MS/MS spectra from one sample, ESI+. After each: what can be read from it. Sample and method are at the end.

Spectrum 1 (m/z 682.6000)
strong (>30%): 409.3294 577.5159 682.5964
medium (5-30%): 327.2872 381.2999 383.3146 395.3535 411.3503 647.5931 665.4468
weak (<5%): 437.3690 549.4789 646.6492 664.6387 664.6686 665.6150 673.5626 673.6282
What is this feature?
Ion formula C41H80NO6+; adduct and structure open. This scan alone may not settle the call. Elutes at 538 s.

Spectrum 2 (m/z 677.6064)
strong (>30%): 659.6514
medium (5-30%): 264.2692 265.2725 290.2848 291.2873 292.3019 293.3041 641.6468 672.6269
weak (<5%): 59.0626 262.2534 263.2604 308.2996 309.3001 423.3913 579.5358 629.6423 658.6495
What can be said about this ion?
Tentative composition C43H81O5+. Much of the strong signal is not assigned to this ion. Elutes at 540 s.

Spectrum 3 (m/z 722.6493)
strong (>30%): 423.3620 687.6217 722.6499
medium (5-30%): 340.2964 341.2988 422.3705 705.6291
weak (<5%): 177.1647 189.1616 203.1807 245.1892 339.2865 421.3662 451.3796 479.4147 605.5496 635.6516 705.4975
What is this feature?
Not annotated. Elutes at 541 s.

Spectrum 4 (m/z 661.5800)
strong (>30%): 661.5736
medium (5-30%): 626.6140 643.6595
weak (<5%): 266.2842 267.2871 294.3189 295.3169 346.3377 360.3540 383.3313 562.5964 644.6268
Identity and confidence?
Likely inorganic or metal-containing ion. Elutes at 544 s.

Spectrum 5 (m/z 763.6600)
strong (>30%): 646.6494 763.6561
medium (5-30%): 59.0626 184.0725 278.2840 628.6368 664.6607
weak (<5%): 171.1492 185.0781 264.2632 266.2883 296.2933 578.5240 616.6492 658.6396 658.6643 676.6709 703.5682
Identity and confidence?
Tentative composition C46H87N2O6+. This ion alone may not settle the call. Elutes at 545 s.
Peaks:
  763.6561 C46H87N2O6+ precursor
  664.6607 C43H86NO3+ loss of C3HNO3
  646.6494 C43H84NO2+ loss of C3H3NO4
  628.6368 C43H82NO+ loss of C3H5NO5
  278.2840 C19H36N+
  184.0725 C9H12O4+•

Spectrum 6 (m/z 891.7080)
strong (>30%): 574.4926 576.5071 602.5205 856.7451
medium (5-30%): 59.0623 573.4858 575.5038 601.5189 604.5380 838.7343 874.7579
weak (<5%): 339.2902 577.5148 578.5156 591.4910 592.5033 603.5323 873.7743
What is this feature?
Tentative composition C55H96NaO7+. This ion alone may not settle the call. Elutes at 549 s.

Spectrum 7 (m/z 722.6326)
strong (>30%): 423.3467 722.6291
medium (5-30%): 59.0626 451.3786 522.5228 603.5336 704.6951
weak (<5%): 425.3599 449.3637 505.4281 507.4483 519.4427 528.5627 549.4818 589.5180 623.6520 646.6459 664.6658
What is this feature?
Tentative composition C44H84NO6+. Elutes at 550 s.
Peaks:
  722.6291 C44H84NO6+ precursor
  603.5336 C39H71O4+ loss of C5H13NO2
  589.5180 C38H69O4+ loss of C6H15NO2
  522.5228 C34H68NO2+
  519.4427 C33H59O4+
  505.4281 C32H57O4+
  451.3786 C28H51O4+
  449.3637 C28H49O4+
  423.3467 C26H47O4+

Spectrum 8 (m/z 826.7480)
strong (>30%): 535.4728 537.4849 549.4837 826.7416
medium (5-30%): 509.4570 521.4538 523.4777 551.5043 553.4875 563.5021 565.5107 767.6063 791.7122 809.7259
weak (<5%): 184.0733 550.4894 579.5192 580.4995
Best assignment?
Neutral losses: NH3 to 809.7259, H2O + NH3 to 791.7122. Elutes at 553 s.

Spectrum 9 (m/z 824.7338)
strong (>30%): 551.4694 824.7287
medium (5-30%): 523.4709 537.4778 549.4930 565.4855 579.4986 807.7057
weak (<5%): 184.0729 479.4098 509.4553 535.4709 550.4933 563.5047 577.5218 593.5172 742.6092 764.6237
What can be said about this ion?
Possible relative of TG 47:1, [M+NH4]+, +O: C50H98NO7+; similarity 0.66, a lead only. Neutral losses: NH3 to 807.7057. Elutes at 556 s.

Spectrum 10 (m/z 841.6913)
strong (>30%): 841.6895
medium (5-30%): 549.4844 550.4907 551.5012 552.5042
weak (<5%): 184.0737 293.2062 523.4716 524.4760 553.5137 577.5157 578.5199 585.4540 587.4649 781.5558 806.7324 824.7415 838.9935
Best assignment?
Tentative composition C51H94NaO7+. Elutes at 556 s.
Peaks:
  841.6895 C51H94NaO7+ precursor
  585.4540 C35H62NaO5+
  577.5157 C35H70NaO4+
  549.4844 C33H66NaO4+

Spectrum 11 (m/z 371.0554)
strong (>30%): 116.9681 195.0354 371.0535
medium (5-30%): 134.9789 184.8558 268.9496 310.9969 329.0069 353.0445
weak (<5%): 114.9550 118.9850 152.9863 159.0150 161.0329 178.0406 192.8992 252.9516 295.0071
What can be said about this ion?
Likely metal adduct ion. Elutes at 557 s.

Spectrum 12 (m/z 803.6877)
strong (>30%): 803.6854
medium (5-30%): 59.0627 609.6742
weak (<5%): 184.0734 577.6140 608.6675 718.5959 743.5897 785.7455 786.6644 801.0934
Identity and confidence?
Tentative composition C49H91N2O6+. This ion alone may not settle the call. Elutes at 566 s.

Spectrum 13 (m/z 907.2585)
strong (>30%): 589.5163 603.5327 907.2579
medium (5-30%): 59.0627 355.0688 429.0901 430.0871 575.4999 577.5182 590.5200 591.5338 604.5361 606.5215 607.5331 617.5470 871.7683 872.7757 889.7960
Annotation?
Likely siloxane background ion. This scan alone may not settle the call. Elutes at 567 s.

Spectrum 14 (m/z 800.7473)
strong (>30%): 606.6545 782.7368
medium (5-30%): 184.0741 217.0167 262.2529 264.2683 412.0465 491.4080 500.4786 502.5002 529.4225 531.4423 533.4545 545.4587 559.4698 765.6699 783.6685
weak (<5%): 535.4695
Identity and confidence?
C52H98NO4+; most likely C52H97NO4 as [M+H]+. No structure assigned. This scan alone may not settle the call. Elutes at 571 s.
Ranked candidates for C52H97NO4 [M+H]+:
  14% CCCCCC=CCC=CCCCCCCCC(=O)OCC(NC(=O)CCCCCCCCCCCCCCC)C(O)C=CCCCCCCCCCCCCC (in silico)
  86% not listed
Peaks:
  782.7368 C52H96NO3+ loss of H2O
  606.6545 C41H84NO+ loss of C11H14O3
  559.4698 C36H63O4+
  545.4587 C35H61O4+
  533.4545 C34H61O4+
  531.4423 C34H59O4+
  502.5002 C34H64NO+
  491.4080 C31H55O4+
  264.2683 C18H34N+
  262.2529 C18H32N+

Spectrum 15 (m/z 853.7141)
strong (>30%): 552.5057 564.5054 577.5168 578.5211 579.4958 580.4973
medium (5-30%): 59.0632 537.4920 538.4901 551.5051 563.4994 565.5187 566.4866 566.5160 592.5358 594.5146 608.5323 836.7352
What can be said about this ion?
Tentative composition C54H94NO6+. What was isolated is the M+1 isotope of that ion. Elutes at 571 s.

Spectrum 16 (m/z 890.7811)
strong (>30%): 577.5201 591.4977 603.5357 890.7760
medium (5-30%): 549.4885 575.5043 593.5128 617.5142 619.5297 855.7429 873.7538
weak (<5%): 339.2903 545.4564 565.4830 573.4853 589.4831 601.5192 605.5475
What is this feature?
Tentative composition C55H104NO7+. Elutes at 576 s.
Peaks:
  890.7760 C55H104NO7+ precursor
  873.7538 C55H101O7+ loss of NH3
  855.7429 C55H99O6+ loss of H2O + NH3
  619.5297 C39H71O5+
  617.5142 C39H69O5+
  603.5357 C39H71O4+
  593.5128 C37H69O5+
  591.4977 C37H67O5+
  577.5201 C37H69O4+
  575.5043 C37H67O4+
  549.4885 C35H65O4+
  545.4564 C35H61O4+

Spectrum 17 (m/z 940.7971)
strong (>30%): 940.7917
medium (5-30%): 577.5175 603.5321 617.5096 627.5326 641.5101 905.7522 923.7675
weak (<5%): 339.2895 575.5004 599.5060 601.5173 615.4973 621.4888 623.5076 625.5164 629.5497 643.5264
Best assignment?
Tentative composition C59H106NO7+. Elutes at 577 s.
Peaks:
  940.7917 C59H106NO7+ precursor
  923.7675 C59H103O7+ loss of NH3
  629.5497 C41H73O4+
  627.5326 C41H71O4+
  625.5164 C41H69O4+
  623.5076 C41H67O4+
  615.4973 C39H67O5+
  603.5321 C39H71O4+
  601.5173 C39H69O4+
  599.5060 C39H67O4+
  577.5175 C37H69O4+
  339.2895 C21H39O3+

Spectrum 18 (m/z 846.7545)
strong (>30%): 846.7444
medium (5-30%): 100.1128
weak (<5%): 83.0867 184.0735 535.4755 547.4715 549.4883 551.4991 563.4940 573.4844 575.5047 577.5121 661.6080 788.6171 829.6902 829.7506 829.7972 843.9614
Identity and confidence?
Low-mass fragments fit 100.1128 C6H14N+, 83.0867 C6H11+. Elutes at 579 s.

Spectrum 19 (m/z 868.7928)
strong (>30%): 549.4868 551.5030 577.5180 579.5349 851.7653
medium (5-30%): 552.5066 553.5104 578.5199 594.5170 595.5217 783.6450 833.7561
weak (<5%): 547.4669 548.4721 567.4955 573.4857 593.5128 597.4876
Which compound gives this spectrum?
Tentative composition C53H106NO7+. Elutes at 582 s.
Peaks:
  833.7561 C53H101O6+ loss of H2O + NH3
  579.5349 C37H71O4+
  551.5030 C35H67O4+

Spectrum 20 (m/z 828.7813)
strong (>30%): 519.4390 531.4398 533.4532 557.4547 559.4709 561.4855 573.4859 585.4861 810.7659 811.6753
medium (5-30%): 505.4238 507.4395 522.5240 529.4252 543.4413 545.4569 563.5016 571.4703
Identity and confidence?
C54H102NO4+; most likely C54H101NO4 as [M+H]+. No structure assigned. Elutes at 587 s.
Ranked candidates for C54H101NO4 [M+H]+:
  10% CCCCCCCCC=CCCCCCCCC(=O)NC(COC(=O)CCCCCCCC=CCCCCCCCC)C(O)C=CCCCCCCCCCCCCC
  90% not listed
Peaks:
  573.4859 C37H65O4+
  563.5016 C36H67O4+
  561.4855 C36H65O4+
  559.4709 C36H63O4+
  545.4569 C35H61O4+
  531.4398 C34H59O4+
  522.5240 C34H68NO2+
  519.4390 C33H59O4+
  507.4395 C32H59O4+
  505.4238 C32H57O4+

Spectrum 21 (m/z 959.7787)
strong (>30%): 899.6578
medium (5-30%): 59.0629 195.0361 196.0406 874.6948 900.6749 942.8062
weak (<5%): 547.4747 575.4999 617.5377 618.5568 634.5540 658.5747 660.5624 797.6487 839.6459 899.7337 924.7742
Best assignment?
Tentative composition C61H103N2O6+. This ion alone may not settle the call. Elutes at 600 s.

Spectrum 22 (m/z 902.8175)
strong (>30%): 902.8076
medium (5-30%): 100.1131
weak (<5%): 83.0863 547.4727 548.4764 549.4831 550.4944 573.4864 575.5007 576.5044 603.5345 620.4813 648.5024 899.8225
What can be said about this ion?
Low-mass fragments fit 100.1131 C6H14N+, 83.0863 C6H11+. Elutes at 612 s.

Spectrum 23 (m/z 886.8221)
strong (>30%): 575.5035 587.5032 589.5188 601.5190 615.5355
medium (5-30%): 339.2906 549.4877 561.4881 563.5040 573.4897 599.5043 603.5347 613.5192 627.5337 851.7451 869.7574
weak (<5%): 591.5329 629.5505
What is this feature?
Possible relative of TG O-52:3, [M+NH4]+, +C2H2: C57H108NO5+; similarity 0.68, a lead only. Elutes at 621 s.

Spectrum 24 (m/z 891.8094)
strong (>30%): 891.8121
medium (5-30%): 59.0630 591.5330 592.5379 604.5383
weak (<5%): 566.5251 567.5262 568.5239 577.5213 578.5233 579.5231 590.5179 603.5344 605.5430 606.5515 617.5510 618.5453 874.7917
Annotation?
Tentative composition C55H107N2O6+. This ion alone may not settle the call. Elutes at 637 s.

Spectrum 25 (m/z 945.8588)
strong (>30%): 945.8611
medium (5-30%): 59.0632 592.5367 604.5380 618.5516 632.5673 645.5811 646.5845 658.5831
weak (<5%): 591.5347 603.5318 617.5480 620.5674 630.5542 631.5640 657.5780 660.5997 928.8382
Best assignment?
Tentative composition C59H113N2O6+. This ion alone may not settle the call. Elutes at 655 s.
Peaks:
  945.8611 C59H113N2O6+ precursor
  928.8382 C59H110NO6+ loss of NH3
  657.5780 C38H77N2O6+
  603.5318 C34H71N2O6+

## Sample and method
Organism: Homo sapiens
Material: cultured liver cells
Strain: Huh-7
Method: positive mode QTOF
Data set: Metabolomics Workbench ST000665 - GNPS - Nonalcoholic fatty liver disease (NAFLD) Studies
